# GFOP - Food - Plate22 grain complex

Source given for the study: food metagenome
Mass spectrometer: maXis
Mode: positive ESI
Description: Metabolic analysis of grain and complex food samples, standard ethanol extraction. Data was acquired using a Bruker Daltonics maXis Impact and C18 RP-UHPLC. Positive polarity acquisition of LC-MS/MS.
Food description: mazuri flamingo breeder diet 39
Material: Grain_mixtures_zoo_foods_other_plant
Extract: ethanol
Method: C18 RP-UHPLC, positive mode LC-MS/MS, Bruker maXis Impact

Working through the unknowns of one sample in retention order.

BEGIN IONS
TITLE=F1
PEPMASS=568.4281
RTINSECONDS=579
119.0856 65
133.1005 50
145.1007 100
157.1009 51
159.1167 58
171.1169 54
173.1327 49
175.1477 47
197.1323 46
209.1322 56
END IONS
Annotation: Formula candidates: C36H59NO2P+ (score 0.14, explains 100%). Small ions: 173.1327 C13H17+, 171.1169 C13H15+, 159.1167 C12H15+, 157.1009 C12H13+, 145.1007 C11H13+, 133.1005 C10H13+, 119.0856 C9H11+.

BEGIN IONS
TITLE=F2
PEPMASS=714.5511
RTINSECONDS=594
250.2534 9 C17H32N+
262.2525 100 C18H32N+
263.2556 19
280.2639 15 C18H34NO+
504.4784 9 C33H62NO2+
516.4773 23 C34H62NO2+
517.4830 10
534.4884 16 C34H64NO3+
535.4908 8
696.5436 7 C40H74NO8+ (H2O lost)
END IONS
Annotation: A weak lead: HexCer 34:2;O3, C40H75NO9, [M+H]+.

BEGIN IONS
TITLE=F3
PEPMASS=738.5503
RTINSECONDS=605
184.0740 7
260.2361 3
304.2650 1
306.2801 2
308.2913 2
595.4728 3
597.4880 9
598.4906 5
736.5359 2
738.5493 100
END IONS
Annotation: Formula candidates: C40H77NNaO9+ (score 0.12, explains 85%).

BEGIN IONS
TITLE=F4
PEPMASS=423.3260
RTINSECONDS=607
81.0704 15 C6H9+
95.0855 6 C7H11+
121.1006 7 C9H13+
164.0832 12 C10H12O2+•
165.0907 100 C10H13O2+
166.0940 8
177.0902 6 C11H13O2+
191.1078 5
203.1057 13 C13H15O2+
205.1210 13
END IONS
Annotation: Tentative composition C29H43O2+. Class: Prenol lipids.
Possible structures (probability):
Vatiquinone, CC(C)=CCCC(C)=CCCC(C)=CCCC(C)(O)CCC1=C(C)C(=O)C(C)=C(C)C1=O as [M+H-H2O]+: 7%
CC(C=CC1C(C)CCCC1(C)C)=CC=CC1(C)CCc2c(C)c(O)c(C)c(C)c2O1 as [M+H]+: 6%
CC(C)=CCCC(C)=CCCC(C)=CC=CC1(C)CCc2c(C)c(O)c(C)c(C)c2O1 as [M+H]+ (in silico): 4%
something else: 83%

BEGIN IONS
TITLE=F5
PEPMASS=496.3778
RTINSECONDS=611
186.0923 2
188.1068 7 C12H14NO+
201.1147 86 C13H15NO+•
202.1172 14
216.1384 100 C14H18NO+
217.1408 19
233.1418 3
234.1490 2
480.3492 10 C31H46NO3+ (CH4 lost)
494.5677 3
END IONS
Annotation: Likely formula C32H49NO3 ([M+H]+, ion C32H50NO3+).

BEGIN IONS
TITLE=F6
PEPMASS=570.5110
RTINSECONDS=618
245.2260 15 C18H29+
262.2538 73 C18H32N+
263.2387 20
263.2514 18
280.2633 83 C18H34NO+
281.2651 21
298.2737 62 C18H36NO2+
534.4899 30 C34H64NO3+ (2 H2O lost)
552.4999 100 C34H66NO4+ (H2O lost)
553.5004 47
END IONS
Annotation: Likely formula C34H67NO5 ([M+H]+, ion C34H68NO5+).

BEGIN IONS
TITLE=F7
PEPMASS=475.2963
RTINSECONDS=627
137.0579 6
167.0722 5
207.1019 6
251.0470 78 C12H12O4P+
252.0539 16 C12H13O4P+•
307.1101 100 C16H20O4P+
308.1098 19
363.1719 61 C20H28O4P+
364.1732 21
419.2346 12 C24H36O4P+ (C4H8 lost)
END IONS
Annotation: Likely formula C28H43O4P ([M+H]+, ion C28H44O4P+). Class: Organic phosphoric acids and derivatives.
Possible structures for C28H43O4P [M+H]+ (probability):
bis(2,4-ditert-butylphenyl) hydrogen phosphate, CC(C)(C)c1ccc(OP(=O)(O)Oc2ccc(C(C)(C)C)cc2C(C)(C)C)c(C(C)(C)C)c1: 30%
bis(2,6-ditert-butylphenyl) hydrogen phosphate, CC(C)(C)c1cccc(C(C)(C)C)c1OP(=O)(O)Oc1c(C(C)(C)C)cccc1C(C)(C)C: 7%
CC(C)(C)CC(C)(C)c1ccc(OP(=O)(O)Oc2ccc(C(C)(C)CC(C)(C)C)cc2)cc1: 4%
bis(3,5-ditert-butylphenyl) hydrogen phosphate, CC(C)(C)c1cc(OP(=O)(O)Oc2cc(C(C)(C)C)cc(C(C)(C)C)c2)cc(C(C)(C)C)c1: 3%
something else: 56%

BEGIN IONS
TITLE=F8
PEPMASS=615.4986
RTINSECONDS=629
95.0862 27 C7H11+
109.1018 16 C8H13+
135.1159 16 C10H15+
147.1179 16
261.2224 19 C18H29O+
335.2585 35 C21H35O3+
337.2716 37
541.4624 15 C36H61O3+ (C3H6O2 lost)
597.4897 26 C39H65O4+ (H2O lost)
615.4966 100 C39H67O5+ (precursor)
END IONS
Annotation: Ion formula C39H67O5+; adduct and structure open. Class: Glycerolipids. A better scan would help confirm this.

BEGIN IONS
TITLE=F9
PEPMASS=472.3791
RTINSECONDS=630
172.0761 3
173.0832 4
186.0900 3
188.1077 8 C12H14NO+
201.1145 100 C13H15NO+•
202.1181 16
216.1380 99 C14H18NO+
217.1411 14
234.1485 3
456.3486 9 C29H46NO3+ (CH4 lost)
END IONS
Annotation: Likely formula C30H49NO3 ([M+H]+, ion C30H50NO3+).

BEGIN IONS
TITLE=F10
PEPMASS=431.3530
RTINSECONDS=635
137.0587 15 C8H9O2+
151.0753 45 C9H11O2+
165.0542 30 C9H9O3+
165.0906 47 C10H13O2+
167.0705 100 C9H11O3+
179.0692 18
189.0909 15 C12H13O2+
193.0857 26 C11H13O3+
207.1015 20 C12H15O3+
431.3521 23 C28H47O3+ (precursor)
END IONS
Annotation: Likely formula C28H46O3 ([M+H]+, ion C28H47O3+).
Possible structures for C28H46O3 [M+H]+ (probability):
CC1=C(C)C2=C(CCC(C)(CCCC(C)CCCC(C)CCCC(C)C)O2)C(=O)C1=O: 11%
CC(=CCC1=C(O)C(C)=C(C)C(=O)C1=O)CCCC(C)CCCC(C)CCCC(C)C: 6%
Cc1c(O)cc2c(c1C)OC(C)(CCCC(C)CCCC(C)CCCC(C)C)CC2=O: 5%
Cc1c(O)cc2c(c1C=O)OC(C)(CCCC(C)CCCC(C)CCCC(C)C)CC2: 3%
something else: 75%

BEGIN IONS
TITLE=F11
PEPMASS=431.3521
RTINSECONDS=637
137.0594 20 C8H9O2+
151.0750 49 C9H11O2+
165.0555 25 C9H9O3+
165.0907 41 C10H13O2+
167.0701 100 C9H11O3+
168.0731 11
189.0916 13 C12H13O2+
193.0862 18 C11H13O3+
207.1018 20 C12H15O3+
431.3537 14 C28H47O3+ (precursor)
END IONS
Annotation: Likely formula C28H46O3 ([M+H]+, ion C28H47O3+).
Possible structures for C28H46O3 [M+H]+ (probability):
CC1=C(C)C2=C(CCC(C)(CCCC(C)CCCC(C)CCCC(C)C)O2)C(=O)C1=O: 11%
CC(=CCC1=C(O)C(C)=C(C)C(=O)C1=O)CCCC(C)CCCC(C)CCCC(C)C: 6%
Cc1c(O)cc2c(c1C)OC(C)(CCCC(C)CCCC(C)CCCC(C)C)CC2=O: 5%
Cc1c(O)cc2c(c1C=O)OC(C)(CCCC(C)CCCC(C)CCCC(C)C)CC2: 3%
something else: 75%

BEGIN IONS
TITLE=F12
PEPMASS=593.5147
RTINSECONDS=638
107.0861 11 C8H11+
109.1031 9
123.1171 9 C9H15+
263.2365 13 C18H31O+
313.2740 100 C19H37O3+
314.2777 19
337.2726 79 C21H37O3+
338.2756 24
575.5031 22 C37H67O4+ (H2O lost)
576.5102 13 C37H68O4+•
END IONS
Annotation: Tentative composition C37H69O5+.

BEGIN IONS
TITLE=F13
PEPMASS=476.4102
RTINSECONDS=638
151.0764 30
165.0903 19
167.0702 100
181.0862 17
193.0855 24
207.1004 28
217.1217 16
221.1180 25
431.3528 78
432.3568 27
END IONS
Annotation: Mass differences fit C2H7N to 431.3528.

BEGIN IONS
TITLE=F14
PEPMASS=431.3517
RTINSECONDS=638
149.0957 15 C10H13O+
151.0757 31 C9H11O2+
163.1120 15 C11H15O+
165.0552 17 C9H9O3+
165.0909 100 C10H13O2+
167.0708 56 C9H11O3+
177.0915 18 C11H13O2+
191.1061 17 C12H15O2+
205.1210 14
429.3716 14
END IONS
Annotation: Tentative composition C28H47O3+. A better scan would help confirm this.
Possible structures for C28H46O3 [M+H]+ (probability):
CC1=C(C)C2=C(CCC(C)(CCCC(C)CCCC(C)CCCC(C)C)O2)C(=O)C1=O: 7%
CC(=CCC1=C(O)C(C)=C(C)C(=O)C1=O)CCCC(C)CCCC(C)CCCC(C)C: 4%
Cc1c(O)cc2c(c1C)OC(C)(CCCC(C)CCCC(C)CCCC(C)C)CC2=O: 3%
something else: 86%

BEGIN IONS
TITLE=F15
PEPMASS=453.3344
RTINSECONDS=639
187.0363 100 C9H8NaO3+
188.0406 13
189.0441 2
205.0466 2
453.3324 15 C28H46NaO3+ (precursor)
END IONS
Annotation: Tentative composition C28H46NaO3+.
Possible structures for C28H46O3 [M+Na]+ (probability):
Cc1c(O)cc2c(c1C=O)OC(C)(CCCC(C)CCCC(C)CCCC(C)C)CC2: 11%
Cc1cc(O)c(C=O)c2c1OC(C)(CCCC(C)CCCC(C)CCCC(C)C)CC2: 10%
CC(=O)c1c(O)ccc2c1OC(C)(CCCC(C)CCCC(C)CCCC(C)C)CC2: 6%
CC(=O)c1cc2c(cc1O)OC(C)(CCCC(C)CCCC(C)CCCC(C)C)CC2: 4%
something else: 69%

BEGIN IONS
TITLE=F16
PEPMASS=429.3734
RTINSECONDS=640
149.0956 19 C10H13O+
151.0747 18 C9H11O2+
163.1114 19 C11H15O+
165.0907 100 C10H13O2+
166.0943 12
167.0702 40
177.0909 25 C11H13O2+
191.1065 22 C12H15O2+
205.1220 15 C13H17O2+
429.3740 15 C29H49O2+ (precursor)
END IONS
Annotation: Tentative composition C29H49O2+.
Possible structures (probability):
Cc1c(C)c2c(c(C)c1O)C=CC(C)(CCCC(C)CCCC(C)CCCC(C)C)O2 as [M+H]+: 30%
Tocopherylquinone, CC1=C(C)C(=O)C(CCC(C)(O)CCCC(C)CCCC(C)CCCC(C)C)=C(C)C1=O as [M+H-H2O]+: 7%
something else: 63%

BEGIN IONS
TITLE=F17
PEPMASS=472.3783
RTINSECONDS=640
167.0695 4 C9H11O3+
188.1066 46 C12H14NO+
189.1123 8
190.0863 3
216.1382 100 C14H18NO+
217.1400 18
218.1178 19 C13H16NO2+
219.1232 8
234.1486 92 C14H20NO2+
235.1512 17
END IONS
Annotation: Tentative composition C30H50NO3+.

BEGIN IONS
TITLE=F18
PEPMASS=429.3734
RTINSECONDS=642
149.0960 14 C10H13O+
151.0747 21 C9H11O2+
163.1119 18 C11H15O+
165.0909 100 C10H13O2+
167.0699 38
177.0918 22 C11H13O2+
191.1058 15 C12H15O2+
205.1219 23 C13H17O2+
219.1385 14 C14H19O2+
429.3718 15 C29H49O2+ (precursor)
END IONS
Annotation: Tentative composition C29H49O2+.
Possible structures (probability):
Cc1c(C)c2c(c(C)c1O)C=CC(C)(CCCC(C)CCCC(C)CCCC(C)C)O2 as [M+H]+: 30%
Tocopherylquinone, CC1=C(C)C(=O)C(CCC(C)(O)CCCC(C)CCCC(C)CCCC(C)C)=C(C)C1=O as [M+H-H2O]+: 7%
something else: 63%

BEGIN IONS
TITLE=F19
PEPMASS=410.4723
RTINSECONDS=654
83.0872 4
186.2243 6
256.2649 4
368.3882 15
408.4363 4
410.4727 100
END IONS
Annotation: Tentative composition C28H60N+.

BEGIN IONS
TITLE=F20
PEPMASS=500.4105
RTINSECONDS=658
162.0875 1
172.0762 1
173.0852 4
188.1053 9
201.1147 77 C13H15NO+•
202.1189 13
216.1381 100 C14H18NO+
217.1425 15
234.1509 3
484.3800 3
END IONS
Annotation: Tentative composition C32H54NO3+. A better scan would help confirm this.

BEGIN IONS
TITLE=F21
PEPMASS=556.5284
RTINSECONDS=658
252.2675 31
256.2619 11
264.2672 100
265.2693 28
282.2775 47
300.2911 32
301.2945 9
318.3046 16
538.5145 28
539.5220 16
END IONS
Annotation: Ion formula C34H70NO4+; adduct and structure open. A better scan would help confirm this.

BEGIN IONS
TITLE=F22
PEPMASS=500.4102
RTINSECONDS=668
188.1078 46 C12H14NO+
189.1106 10
216.1383 84 C14H18NO+
217.1248 12
217.1409 16
218.1183 26 C13H16NO2+
219.1237 6
234.1483 100 C14H20NO2+
235.1532 14
500.4160 3
END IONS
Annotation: Tentative composition C32H54NO3+.

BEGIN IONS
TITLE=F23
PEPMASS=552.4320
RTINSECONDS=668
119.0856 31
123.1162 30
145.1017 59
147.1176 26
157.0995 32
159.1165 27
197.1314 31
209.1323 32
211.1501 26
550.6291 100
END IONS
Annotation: Small ions: 159.1165 C12H15+, 145.1017 C11H13+, 123.1162 C9H15+, 119.0856 C9H11+.

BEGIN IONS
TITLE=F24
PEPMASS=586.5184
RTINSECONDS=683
137.1336 3
264.2613 3
306.2800 100 C20H36NO+
307.2819 26
308.2931 5
324.2908 22 C20H38NO2+
325.2927 9
583.4896 2
586.5181 3 C38H68NO3+ (precursor)
END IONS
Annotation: Likely formula C38H67NO3 ([M+H]+, ion C38H68NO3+). Class: Fatty Acyls. A better scan would help confirm this.
Possible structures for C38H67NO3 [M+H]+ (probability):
CCCCCC=CCC=CCCCCCCCC(=O)NCCOC(=O)CCCCCCCC=CCC=CCCCCC (in silico): 15%
CCCCCC=CCC=CCCCCCCCC(=O)N(CCO)C(=O)CCCCCCCC=CCC=CCCCCC: 4%
something else: 81%

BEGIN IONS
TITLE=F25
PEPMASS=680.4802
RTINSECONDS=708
439.2029 23 C26H32O4P+
495.2665 92 C30H40O4P+
496.2705 32
551.3286 100 C34H48O4P+
552.3305 42
553.3342 9
607.3904 90 C38H56O4P+ (C4H11N lost)
608.3939 47
663.4539 68 C42H64O4P+ (NH3 lost)
664.4581 28
END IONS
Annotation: [M+NH4]+ of C42H63O4P, probably Tris(2,4-di-tert-butylphenyl)phosphate, CC(C)(C)c1ccc(OP(=O)(Oc2ccc(C(C)(C)C)cc2C(C)(C)C)Oc2ccc(C(C)(C)C)cc2C(C)(C)C)c(C(C)(C)C)c1. Class: Organic phosphoric acids and derivatives.
Possible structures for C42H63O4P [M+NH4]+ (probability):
Tris(2,4-di-tert-butylphenyl)phosphate, CC(C)(C)c1ccc(OP(=O)(Oc2ccc(C(C)(C)C)cc2C(C)(C)C)Oc2ccc(C(C)(C)C)cc2C(C)(C)C)c(C(C)(C)C)c1: 80%
something else: 20%

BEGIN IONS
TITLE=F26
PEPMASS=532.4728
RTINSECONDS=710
125.0962 2 C8H13O+
390.3721 4 C26H48NO+
391.3713 2
514.4628 20 C34H60NO2+ (H2O lost)
515.4637 10
516.4637 2
532.4714 100 C34H62NO3+ (precursor)
END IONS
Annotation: Tentative composition C34H62NO3+.

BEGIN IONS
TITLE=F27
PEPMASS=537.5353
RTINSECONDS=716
254.2457 1
281.2941 15 C18H37N2+
282.2792 100 C18H36NO+
283.2819 21
284.2867 3
299.3057 21 C18H39N2O+
300.3097 4
535.3264 1
537.5373 4 C34H69N2O2+ (precursor)
END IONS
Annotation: [M+H]+ of C34H68N2O2; a weak lead is N-[2-(hexadecanoylamino)ethyl]hexadecanamide, CCCCCCCCCCCCCCCC(=O)NCCNC(=O)CCCCCCCCCCCCCCC or something close to it. Class: Fatty Acyls.
Possible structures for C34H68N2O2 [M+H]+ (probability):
N-[2-(hexadecanoylamino)ethyl]hexadecanamide, CCCCCCCCCCCCCCCC(=O)NCCNC(=O)CCCCCCCCCCCCCCC: 68%
something else: 32%

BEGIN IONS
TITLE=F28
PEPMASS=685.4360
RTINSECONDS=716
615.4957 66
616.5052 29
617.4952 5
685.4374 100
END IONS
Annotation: Tentative composition C37H67O7P2+. A better scan would help confirm this.

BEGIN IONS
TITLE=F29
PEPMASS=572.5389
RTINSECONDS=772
121.0647 100 C8H9O+
122.0687 13
138.0909 44 C8H12NO+
139.0941 7
572.5404 77 C38H70NO2+ (precursor)
END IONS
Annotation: Likely N-[2-(4-hydroxyphenyl)ethyl]triacontanamide, CCCCCCCCCCCCCCCCCCCCCCCCCCCCCC(=O)NCCc1ccc(O)cc1 or a close isomer (C38H69NO2, [M+H]+). Class: Phenols.
Possible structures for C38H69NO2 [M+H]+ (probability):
N-[2-(4-hydroxyphenyl)ethyl]triacontanamide, CCCCCCCCCCCCCCCCCCCCCCCCCCCCCC(=O)NCCc1ccc(O)cc1: 21%
something else: 79%

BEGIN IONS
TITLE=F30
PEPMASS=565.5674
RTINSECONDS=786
281.2938 14 C18H37N2+
282.2797 82 C18H36NO+
283.2818 19
299.3068 21 C18H39N2O+
309.3269 14 C20H41N2+
310.3111 100 C20H40NO+
311.3136 22
327.3375 17 C20H43N2O+
328.3405 9
565.5628 9 C36H73N2O2+ (precursor)
END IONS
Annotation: Likely N-[2-(hexadecanoylamino)ethyl]octadecanamide, CCCCCCCCCCCCCCCCCC(=O)NCCNC(=O)CCCCCCCCCCCCCCC or a close isomer (C36H72N2O2, [M+H]+). Class: Fatty Acyls.
Possible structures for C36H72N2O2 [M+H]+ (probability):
N-[2-(hexadecanoylamino)ethyl]octadecanamide, CCCCCCCCCCCCCCCCCC(=O)NCCNC(=O)CCCCCCCCCCCCCCC: 73%
something else: 27%

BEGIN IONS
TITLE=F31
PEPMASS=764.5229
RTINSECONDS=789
120.9666 16
164.0080 37
184.0721 14 C9H12O4+•
599.5027 21 C39H67O4+
621.4861 35
622.4902 19
623.5038 100 C41H67O4+
624.5062 54
719.4613 25 C41H68O8P+ (C2H7N lost)
762.5024 41
END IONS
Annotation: Tentative composition C43H75NO8P+.

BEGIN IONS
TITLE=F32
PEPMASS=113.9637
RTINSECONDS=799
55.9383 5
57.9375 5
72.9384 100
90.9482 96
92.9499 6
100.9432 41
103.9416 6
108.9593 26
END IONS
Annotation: Likely inorganic or metal-containing ion.
